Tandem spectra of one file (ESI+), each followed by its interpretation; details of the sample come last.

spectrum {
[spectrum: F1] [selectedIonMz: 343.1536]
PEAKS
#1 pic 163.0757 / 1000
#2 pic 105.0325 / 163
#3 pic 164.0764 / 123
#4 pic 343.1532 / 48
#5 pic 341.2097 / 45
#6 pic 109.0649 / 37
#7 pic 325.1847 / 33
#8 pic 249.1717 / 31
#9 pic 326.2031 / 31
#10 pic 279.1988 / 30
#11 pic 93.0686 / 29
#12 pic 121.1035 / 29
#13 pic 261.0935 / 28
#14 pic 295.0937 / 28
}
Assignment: [M+H]+ of C20H22O5; best candidate, uncertain: Di(propylene glycol) dibenzoate, CC(COCC(C)OC(=O)c1ccccc1)OC(=O)c1ccccc1. A better scan would help confirm this. Retention time: 4.6 min.
Peak assignments: m/z 105.0325 C7H5O+; m/z 163.0757 C10H11O2+; m/z 343.1532 C20H23O5+ precursor
Ranked candidates for C20H22O5 [M+H]+: Di(propylene glycol) dibenzoate, CC(COCC(C)OC(=O)c1ccccc1)OC(=O)c1ccccc1, p=0.54; 2-(2-benzoyloxypropoxy)propyl benzoate, CC(COC(=O)c1ccccc1)OCC(C)OC(=O)c1ccccc1, p=0.07; 3-(3-benzoyloxypropoxy)propyl benzoate, O=C(OCCCOCCCOC(=O)c1ccccc1)c1ccccc1, p=0.06; not listed, p=0.33

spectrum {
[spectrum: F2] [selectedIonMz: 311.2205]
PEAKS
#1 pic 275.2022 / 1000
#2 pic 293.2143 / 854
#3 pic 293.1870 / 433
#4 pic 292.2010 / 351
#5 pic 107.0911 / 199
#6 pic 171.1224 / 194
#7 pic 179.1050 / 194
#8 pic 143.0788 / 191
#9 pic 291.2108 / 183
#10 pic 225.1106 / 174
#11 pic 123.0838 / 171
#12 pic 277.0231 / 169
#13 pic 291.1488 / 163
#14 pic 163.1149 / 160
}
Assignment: Tentatively the lipid FA 18:3;O2 (C18H30O4, [M+H]+). Retention time: 4.6 min.

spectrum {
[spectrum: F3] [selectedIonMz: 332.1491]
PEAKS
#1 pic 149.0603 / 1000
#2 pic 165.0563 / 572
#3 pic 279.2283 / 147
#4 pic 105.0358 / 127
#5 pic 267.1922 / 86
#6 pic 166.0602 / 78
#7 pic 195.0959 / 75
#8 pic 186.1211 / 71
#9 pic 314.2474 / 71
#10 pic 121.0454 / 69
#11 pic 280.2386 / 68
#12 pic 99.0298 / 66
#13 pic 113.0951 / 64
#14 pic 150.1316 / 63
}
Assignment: Tentative composition C18H22NO5+. Retention time: 4.7 min.
Peak assignments: m/z 113.0951 C7H13O+; m/z 149.0603 C9H9O2+; m/z 165.0563 C9H9O3+

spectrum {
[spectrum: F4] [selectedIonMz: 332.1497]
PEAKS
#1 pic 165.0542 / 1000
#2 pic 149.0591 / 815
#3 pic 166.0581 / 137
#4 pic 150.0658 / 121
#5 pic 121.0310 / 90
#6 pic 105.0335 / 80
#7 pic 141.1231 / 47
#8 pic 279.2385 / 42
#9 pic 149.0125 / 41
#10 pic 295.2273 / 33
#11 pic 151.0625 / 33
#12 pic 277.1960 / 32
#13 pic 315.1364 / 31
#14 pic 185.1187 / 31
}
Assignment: Tentative composition C18H22NO5+. A better scan would help confirm this. Retention time: 4.7 min.
Peak assignments: m/z 105.0335 C7H5O+; m/z 149.0591 C9H9O2+; m/z 165.0542 C9H9O3+

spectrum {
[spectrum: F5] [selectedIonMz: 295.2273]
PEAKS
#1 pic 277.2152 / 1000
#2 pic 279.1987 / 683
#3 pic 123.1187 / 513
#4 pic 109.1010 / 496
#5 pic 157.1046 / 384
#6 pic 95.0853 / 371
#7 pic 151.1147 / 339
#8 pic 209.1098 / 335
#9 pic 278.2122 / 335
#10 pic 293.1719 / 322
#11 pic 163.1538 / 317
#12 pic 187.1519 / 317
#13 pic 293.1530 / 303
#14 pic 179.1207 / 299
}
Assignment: Neutral losses: H2O to 277.2152. Candidate ion formulas, none certain: C18H31O3+ 0.68. If C18H31O3+: assigned ions: 279.1987 C17H27O3+, 277.2152 C18H29O2+, 123.1187 C9H15+, 109.1010 C8H13+, 95.0853 C7H11+. Retention time: 4.7 min.

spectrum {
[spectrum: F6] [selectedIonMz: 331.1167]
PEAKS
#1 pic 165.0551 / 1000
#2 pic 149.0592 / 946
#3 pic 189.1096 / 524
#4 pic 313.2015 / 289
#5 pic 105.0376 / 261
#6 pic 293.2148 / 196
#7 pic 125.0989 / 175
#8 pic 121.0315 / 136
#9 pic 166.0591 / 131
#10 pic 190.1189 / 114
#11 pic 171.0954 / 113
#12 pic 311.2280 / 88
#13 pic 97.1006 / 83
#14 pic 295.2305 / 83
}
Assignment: Tentative composition C18H19O6+. Retention time: 4.7 min.
Peak assignments: m/z 97.1006 C7H13+; m/z 149.0592 C9H9O2+; m/z 165.0551 C9H9O3+

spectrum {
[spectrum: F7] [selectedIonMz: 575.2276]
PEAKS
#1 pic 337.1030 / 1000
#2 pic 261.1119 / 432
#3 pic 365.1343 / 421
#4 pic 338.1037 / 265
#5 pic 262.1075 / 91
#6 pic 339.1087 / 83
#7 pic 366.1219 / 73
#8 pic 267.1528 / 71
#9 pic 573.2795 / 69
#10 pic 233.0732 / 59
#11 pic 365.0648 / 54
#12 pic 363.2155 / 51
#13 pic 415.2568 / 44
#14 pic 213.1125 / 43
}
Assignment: Tentative composition C31H36NaO9+. Retention time: 4.7 min.
Peak assignments: m/z 213.1125 C11H17O4+

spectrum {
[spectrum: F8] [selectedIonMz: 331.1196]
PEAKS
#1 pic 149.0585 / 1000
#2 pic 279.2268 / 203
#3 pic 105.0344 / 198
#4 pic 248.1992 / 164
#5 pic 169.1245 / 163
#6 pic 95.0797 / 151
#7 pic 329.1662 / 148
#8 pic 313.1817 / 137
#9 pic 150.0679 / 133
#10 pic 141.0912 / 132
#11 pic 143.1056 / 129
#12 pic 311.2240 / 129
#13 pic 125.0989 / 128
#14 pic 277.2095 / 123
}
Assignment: Ion formula C18H19O6+; adduct and structure open. A better scan would help confirm this. Retention time: 4.7 min.

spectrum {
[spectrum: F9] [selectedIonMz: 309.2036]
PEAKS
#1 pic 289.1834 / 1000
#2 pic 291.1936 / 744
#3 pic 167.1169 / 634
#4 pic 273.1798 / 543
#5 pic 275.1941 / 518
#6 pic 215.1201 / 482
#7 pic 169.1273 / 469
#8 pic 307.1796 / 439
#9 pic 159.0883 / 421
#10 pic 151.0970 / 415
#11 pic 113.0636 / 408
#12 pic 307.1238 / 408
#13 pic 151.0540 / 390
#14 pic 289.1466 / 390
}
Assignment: Tentative composition C18H29O4+. A better scan would help confirm this. Much of the strong signal is not assigned to this ion. Retention time: 4.7 min.

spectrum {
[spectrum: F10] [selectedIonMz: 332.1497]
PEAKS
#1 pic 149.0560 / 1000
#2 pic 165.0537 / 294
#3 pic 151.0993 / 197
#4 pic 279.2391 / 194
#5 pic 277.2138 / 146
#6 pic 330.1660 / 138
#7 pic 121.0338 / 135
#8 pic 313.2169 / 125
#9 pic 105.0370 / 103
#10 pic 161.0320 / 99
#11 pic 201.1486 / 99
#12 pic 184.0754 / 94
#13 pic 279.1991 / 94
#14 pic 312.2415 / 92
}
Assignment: Ion formula C18H22NO5+; adduct and structure open. A better scan would help confirm this. Much of the strong signal is not assigned to this ion. Retention time: 4.7 min.

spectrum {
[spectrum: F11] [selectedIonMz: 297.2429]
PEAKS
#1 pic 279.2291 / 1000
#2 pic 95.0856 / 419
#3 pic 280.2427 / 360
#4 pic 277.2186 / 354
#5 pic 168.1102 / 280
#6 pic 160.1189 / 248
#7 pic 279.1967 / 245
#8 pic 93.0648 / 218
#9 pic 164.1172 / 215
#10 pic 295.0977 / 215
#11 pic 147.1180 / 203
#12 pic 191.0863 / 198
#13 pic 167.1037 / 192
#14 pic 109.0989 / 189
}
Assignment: Tentative composition C18H33O3+. Much of the strong signal is not assigned to this ion. Retention time: 4.8 min.

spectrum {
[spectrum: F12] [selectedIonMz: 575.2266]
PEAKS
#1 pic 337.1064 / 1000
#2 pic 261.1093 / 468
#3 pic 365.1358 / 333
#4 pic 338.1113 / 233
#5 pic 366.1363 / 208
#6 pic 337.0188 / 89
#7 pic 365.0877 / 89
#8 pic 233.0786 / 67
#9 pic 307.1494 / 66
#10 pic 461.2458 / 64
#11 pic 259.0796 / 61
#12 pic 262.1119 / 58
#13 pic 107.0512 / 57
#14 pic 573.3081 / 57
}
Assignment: C31H36NaO9+; most likely C31H36O9 as [M+Na]+. No structure assigned. Retention time: 4.8 min.

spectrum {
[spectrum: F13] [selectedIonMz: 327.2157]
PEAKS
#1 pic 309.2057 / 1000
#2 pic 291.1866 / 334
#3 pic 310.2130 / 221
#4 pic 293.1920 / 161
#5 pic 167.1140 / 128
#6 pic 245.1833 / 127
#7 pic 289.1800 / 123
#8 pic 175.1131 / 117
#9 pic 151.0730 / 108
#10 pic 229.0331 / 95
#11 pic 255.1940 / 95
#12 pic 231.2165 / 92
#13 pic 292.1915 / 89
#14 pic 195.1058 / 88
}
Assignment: Tentative composition C18H31O5+. Another ion of the same compound would help confirm this. Retention time: 4.8 min.
Peak assignments: m/z 175.1131 C12H15O+; m/z 255.1940 C15H27O3+; m/z 309.2057 C18H29O4+

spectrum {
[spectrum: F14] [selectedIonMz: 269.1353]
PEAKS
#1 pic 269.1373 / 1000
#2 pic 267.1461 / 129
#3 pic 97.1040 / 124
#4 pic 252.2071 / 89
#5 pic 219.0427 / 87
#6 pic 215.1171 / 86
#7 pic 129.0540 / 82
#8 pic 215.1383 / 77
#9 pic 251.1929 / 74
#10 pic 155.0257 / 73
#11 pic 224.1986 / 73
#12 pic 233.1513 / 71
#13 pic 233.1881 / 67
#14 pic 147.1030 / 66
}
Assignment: Ion formula C12H22NaO5+; adduct and structure open. Another ion of the same compound would help confirm this. Retention time: 4.8 min.

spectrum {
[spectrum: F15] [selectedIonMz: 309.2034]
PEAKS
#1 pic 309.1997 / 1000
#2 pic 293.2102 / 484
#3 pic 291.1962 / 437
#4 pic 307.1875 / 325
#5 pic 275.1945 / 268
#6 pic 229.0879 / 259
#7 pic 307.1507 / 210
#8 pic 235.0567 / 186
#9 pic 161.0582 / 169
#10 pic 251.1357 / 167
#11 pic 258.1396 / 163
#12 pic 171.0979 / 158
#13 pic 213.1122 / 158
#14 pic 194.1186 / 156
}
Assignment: Neutral losses: H2O to 291.1962. Retention time: 4.8 min.

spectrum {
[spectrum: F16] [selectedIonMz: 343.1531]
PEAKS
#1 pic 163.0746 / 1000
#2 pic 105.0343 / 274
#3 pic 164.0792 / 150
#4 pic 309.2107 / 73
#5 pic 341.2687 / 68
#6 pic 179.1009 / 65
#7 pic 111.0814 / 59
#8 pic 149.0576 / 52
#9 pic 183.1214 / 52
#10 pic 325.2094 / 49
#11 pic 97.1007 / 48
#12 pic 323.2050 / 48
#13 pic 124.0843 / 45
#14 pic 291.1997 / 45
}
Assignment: [M+H]+ of C20H22O5; best candidate, uncertain: Di(propylene glycol) dibenzoate, CC(COCC(C)OC(=O)c1ccccc1)OC(=O)c1ccccc1. Class: Benzene and substituted derivatives. Retention time: 4.8 min.
Peak assignments: m/z 97.1007 C7H13+; m/z 105.0343 C7H5O+; m/z 111.0814 C7H11O+; m/z 163.0746 C10H11O2+
Ranked candidates for C20H22O5 [M+H]+: Di(propylene glycol) dibenzoate, CC(COCC(C)OC(=O)c1ccccc1)OC(=O)c1ccccc1, p=0.58; 2-(2-benzoyloxypropoxy)propyl benzoate, CC(COC(=O)c1ccccc1)OCC(C)OC(=O)c1ccccc1, p=0.07; 3-(3-benzoyloxypropoxy)propyl benzoate, O=C(OCCCOCCCOC(=O)c1ccccc1)c1ccccc1, p=0.07; not listed, p=0.28

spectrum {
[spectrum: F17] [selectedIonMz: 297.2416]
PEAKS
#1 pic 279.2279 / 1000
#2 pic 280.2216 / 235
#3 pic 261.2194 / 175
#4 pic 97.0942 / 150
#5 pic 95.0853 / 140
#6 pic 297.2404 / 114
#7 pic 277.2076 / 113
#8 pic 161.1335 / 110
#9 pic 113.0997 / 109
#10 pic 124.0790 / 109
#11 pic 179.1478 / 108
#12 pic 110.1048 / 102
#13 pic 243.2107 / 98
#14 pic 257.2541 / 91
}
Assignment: Tentative composition C18H33O3+. Retention time: 4.8 min.

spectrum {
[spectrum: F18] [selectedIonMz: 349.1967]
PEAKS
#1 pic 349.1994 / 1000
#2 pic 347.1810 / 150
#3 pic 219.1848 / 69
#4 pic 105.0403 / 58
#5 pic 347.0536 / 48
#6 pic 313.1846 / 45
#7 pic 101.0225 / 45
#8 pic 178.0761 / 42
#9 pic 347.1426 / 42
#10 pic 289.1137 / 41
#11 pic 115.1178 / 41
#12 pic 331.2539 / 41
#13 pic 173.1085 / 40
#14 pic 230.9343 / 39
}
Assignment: Tentative composition C18H30NaO5+. Another ion of the same compound would help confirm this. Retention time: 4.8 min.

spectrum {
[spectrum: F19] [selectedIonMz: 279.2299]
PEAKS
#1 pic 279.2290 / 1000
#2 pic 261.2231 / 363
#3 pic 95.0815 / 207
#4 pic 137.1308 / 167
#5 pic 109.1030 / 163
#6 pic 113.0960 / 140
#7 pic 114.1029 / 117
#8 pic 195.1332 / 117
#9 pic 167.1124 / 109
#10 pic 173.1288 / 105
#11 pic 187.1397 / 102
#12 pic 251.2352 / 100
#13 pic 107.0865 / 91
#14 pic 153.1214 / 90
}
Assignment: C18H31O2+; most likely C18H30O2 as [M+H]+. No structure assigned. Retention time: 4.8 min.

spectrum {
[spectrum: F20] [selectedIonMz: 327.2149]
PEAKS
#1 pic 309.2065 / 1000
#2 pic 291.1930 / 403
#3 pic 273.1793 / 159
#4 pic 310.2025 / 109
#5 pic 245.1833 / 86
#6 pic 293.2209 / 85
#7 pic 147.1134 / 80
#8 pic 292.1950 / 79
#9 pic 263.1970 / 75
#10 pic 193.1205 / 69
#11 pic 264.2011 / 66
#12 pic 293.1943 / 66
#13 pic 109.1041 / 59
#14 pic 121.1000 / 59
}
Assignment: C18H31O5+; most likely C18H30O5 as [M+H]+. No structure assigned. Retention time: 4.9 min.
Peak assignments: m/z 121.1000 C9H13+; m/z 193.1205 C12H17O2+; m/z 291.1930 C18H27O3+; m/z 309.2065 C18H29O4+
Ranked candidates for C18H30O5 [M+H]+: Gloeosporone, CCCCCC1CCCCCC2CC(=O)C(O)(CCC(=O)O1)O2, p=0.20; not listed, p=0.80

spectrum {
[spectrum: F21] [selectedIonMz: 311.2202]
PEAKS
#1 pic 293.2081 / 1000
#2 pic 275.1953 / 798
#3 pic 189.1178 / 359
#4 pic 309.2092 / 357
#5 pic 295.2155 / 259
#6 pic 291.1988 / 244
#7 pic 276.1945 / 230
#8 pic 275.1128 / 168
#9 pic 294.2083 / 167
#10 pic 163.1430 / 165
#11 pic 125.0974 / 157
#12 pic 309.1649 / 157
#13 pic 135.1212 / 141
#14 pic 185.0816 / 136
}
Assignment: Tentative composition C18H31O4+. Retention time: 4.9 min.

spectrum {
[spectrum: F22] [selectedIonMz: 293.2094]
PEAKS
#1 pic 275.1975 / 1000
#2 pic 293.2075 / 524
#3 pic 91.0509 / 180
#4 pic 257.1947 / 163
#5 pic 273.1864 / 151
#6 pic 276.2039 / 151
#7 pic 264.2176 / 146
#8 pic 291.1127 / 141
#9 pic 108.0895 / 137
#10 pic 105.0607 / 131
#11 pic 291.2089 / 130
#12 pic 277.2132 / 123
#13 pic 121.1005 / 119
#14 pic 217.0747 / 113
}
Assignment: Tentative composition C18H29O3+. Retention time: 4.9 min.

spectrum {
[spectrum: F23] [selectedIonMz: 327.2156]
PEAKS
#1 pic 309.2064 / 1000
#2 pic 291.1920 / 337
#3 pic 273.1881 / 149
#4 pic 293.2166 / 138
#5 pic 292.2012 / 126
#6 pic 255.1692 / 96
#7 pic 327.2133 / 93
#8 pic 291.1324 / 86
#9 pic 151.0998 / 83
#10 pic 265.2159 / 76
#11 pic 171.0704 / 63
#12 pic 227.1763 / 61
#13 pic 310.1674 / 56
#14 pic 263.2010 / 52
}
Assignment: C18H31O5+; most likely C18H30O5 as [M+H]+. No structure assigned. A better scan would help confirm this. Retention time: 4.9 min.
Peak assignments: m/z 263.2010 C17H27O2+; m/z 265.2159 C17H29O2+; m/z 291.1920 C18H27O3+; m/z 309.2064 C18H29O4+; m/z 327.2133 C18H31O5+ precursor

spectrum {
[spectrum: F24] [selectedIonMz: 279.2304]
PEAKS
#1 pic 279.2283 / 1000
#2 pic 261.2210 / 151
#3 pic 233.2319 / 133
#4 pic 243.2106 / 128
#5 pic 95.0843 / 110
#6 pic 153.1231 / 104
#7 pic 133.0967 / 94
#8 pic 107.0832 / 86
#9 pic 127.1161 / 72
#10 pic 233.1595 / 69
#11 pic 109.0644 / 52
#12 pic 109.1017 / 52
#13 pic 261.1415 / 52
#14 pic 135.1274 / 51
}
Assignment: Ion formula C18H31O2+; adduct and structure open. Retention time: 4.9 min.

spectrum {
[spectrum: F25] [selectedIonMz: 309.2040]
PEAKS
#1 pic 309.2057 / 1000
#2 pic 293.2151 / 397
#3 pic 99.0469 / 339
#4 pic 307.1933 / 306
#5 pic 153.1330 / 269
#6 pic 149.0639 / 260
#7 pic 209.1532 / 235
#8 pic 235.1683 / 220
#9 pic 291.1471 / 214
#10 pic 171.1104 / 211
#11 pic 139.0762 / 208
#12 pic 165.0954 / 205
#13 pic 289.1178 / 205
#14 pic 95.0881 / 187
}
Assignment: Tentative composition C18H29O4+. A better scan would help confirm this. Much of the strong signal is not assigned to this ion. Retention time: 4.9 min.

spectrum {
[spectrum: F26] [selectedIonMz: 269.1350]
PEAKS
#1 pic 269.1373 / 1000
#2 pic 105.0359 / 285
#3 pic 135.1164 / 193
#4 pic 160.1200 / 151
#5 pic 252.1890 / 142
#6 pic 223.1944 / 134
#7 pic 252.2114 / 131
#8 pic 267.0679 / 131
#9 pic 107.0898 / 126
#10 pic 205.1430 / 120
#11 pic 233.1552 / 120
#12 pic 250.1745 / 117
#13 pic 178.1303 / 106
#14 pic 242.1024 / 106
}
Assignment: Ion formula C12H22NaO5+; adduct and structure open. Another ion of the same compound would help confirm this. Retention time: 4.9 min.

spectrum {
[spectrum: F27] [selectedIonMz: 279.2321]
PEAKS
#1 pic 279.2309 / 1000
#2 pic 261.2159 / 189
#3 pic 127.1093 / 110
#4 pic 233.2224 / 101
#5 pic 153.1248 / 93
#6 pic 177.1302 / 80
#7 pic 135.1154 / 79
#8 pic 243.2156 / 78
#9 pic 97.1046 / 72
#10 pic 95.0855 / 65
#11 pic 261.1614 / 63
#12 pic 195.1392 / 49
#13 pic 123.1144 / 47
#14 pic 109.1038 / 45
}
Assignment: Tentative composition C18H31O2+. Retention time: 4.9 min.

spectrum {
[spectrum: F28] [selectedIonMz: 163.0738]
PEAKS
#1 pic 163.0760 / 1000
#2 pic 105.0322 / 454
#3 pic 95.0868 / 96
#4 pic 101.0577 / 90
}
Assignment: Tentative composition C10H11O2+. Retention time: 4.9 min.
Peak assignments: m/z 105.0322 C7H5O+; m/z 163.0760 C10H11O2+ precursor
Ranked candidates for C10H10O2 [M+H]+: Allyl benzoate, C=CCOC(=O)c1ccccc1, p=0.38; Benzoylacetone, CC(=O)CC(=O)c1ccccc1, p=0.03; not listed, p=0.59

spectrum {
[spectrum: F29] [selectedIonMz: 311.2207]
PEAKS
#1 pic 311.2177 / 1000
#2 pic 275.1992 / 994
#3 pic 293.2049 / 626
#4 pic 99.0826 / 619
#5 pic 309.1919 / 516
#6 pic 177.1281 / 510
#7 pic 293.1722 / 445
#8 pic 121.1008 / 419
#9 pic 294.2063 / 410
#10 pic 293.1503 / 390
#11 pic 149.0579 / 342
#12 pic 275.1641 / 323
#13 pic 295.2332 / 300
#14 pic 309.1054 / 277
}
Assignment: Tentative composition C18H31O4+. Much of the strong signal is not assigned to this ion. Retention time: 4.9 min.

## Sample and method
Source given for the study: environmental samples
Mass spectrometer: maXis
Setting: semi-arid steppe facility
Material: soil swab near human cadaver
Treatment: cadaver decomposition
Method: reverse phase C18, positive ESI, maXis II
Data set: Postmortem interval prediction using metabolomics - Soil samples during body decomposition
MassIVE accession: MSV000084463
